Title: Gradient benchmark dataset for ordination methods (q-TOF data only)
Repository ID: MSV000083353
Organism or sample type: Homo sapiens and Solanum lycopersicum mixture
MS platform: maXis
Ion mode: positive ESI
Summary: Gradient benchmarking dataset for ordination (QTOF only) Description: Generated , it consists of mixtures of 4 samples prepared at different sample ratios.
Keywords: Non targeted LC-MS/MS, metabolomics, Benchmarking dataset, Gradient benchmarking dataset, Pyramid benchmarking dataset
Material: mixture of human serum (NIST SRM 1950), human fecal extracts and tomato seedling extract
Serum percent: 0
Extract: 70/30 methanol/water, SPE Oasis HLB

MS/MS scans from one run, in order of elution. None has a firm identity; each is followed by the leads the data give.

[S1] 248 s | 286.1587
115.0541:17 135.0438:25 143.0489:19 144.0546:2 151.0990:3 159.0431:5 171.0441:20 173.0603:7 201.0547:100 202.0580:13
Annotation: Best ion formula, uncertain: C16H20N3O2+. (p = 0.65).
Annotated peaks: 115.0541 = C9H7+ | 135.0438 = C8H7O2+ | 143.0489 = C10H7O+ | 159.0431 = C10H7O2+ | 171.0441 = C11H7O2+ | 173.0603 = C11H9O2+

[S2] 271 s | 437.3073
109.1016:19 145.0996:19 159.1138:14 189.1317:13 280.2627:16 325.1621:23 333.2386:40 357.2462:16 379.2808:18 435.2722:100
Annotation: Best ion formula, uncertain: C27H42NaO3+. This ion alone may not settle the call.

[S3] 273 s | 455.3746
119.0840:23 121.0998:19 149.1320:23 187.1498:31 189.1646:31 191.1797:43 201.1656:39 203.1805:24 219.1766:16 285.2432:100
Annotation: Best ion formula, uncertain: C27H51O5+.
Annotated peaks: 119.0840 = C9H11+ | 121.0998 = C9H13+ | 149.1320 = C11H17+ | 187.1498 = C14H19+ | 189.1646 = C14H21+ | 191.1797 = C14H23+ | 201.1656 = C15H21+ | 203.1805 = C15H23+ | 219.1766 = C15H23O+ | 285.2432 = C17H33O3+

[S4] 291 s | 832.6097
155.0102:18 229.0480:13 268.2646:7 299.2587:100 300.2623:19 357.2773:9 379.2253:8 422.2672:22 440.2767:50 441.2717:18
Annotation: Best ion formula, uncertain: C45H87NO10P+. (p = 0.55).
Structure candidates for C45H86NO10P [M+H]+, most likely first: CCCCCCCCC=CCCCCCCCCCCCCCC(=O)NC(COP(=O)(O)OCC(O)COC(=O)CCCCCCCCCCCCCC)C(=O)O 0.30 | none of these 0.70
Annotated peaks: 155.0102 = C3H8O5P+ | 268.2646 = C17H34NO+ | 299.2587 = C18H35O3+ | 357.2773 = C24H37O2+

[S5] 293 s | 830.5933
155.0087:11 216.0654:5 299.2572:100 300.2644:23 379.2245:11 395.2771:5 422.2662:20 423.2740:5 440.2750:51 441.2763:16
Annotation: Best ion formula, uncertain: C45H85NO10P+. (p = 0.69).
Structure candidates for C45H84NO10P [M+H]+, most likely first: CCCCCC=CCC=CCCCCCCCCCCCCCC(=O)NC(COP(=O)(O)OCC(O)COC(=O)CCCCCCCCCCCCCC)C(=O)O 0.30 | none of these 0.70
Annotated peaks: 155.0087 = C3H8O5P+ | 299.2572 = C18H35O3+ | 423.2740 = C24H39O6+

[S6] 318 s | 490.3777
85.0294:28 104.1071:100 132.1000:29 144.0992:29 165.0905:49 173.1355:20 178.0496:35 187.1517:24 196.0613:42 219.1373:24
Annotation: [M+H]+ of C26H51NO7; a weak lead is LDGCC 16:0, CCCCCCCCCCCCCCCC(=O)OCC(O)COC(OCC[N+](C)(C)C)C(=O)[O-] or something close to it. A better scan would help confirm this. (p = 0.68).
Structure candidates, most likely first: LDGCC 16:0, CCCCCCCCCCCCCCCC(=O)OCC(O)COC(OCC[N+](C)(C)C)C(=O)[O-] as [M+H]+ 0.09 | LDGCC 16:0, CCCCCCCCCCCCCCCC(=O)OCC(O)COC(OCC[N+](C)(C)C)C(=O)O as [M]+ 0.03 | none of these 0.88
Annotated peaks: 85.0294 = C4H5O2+ | 104.1071 = C5H14NO+ | 132.1000 = C6H14NO2+ | 165.0905 = C10H13O2+ | 178.0496 = C9H8NO3+ | 196.0613 = C9H10NO4+ | 219.1373 = C14H19O2+

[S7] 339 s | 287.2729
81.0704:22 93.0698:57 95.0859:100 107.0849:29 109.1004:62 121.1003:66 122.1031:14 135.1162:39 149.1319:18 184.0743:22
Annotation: Best ion formula, uncertain: C21H35+. (p = 0.72).
Annotated peaks: 81.0704 = C6H9+ | 93.0698 = C7H9+ | 95.0859 = C7H11+ | 107.0849 = C8H11+ | 109.1004 = C8H13+ | 121.1003 = C9H13+ | 135.1162 = C10H15+ | 149.1319 = C11H17+

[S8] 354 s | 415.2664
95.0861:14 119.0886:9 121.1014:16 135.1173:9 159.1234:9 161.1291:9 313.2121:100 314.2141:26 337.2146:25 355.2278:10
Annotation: Best ion formula, uncertain: C21H36N4NaO3+. This ion alone may not settle the call. (p = 0.55).
Annotated peaks: 95.0861 = C7H11+ | 121.1014 = C9H13+ | 135.1173 = C10H15+ | 159.1234 = C6H15N4O+ | 313.2121 = C19H30NaO2+
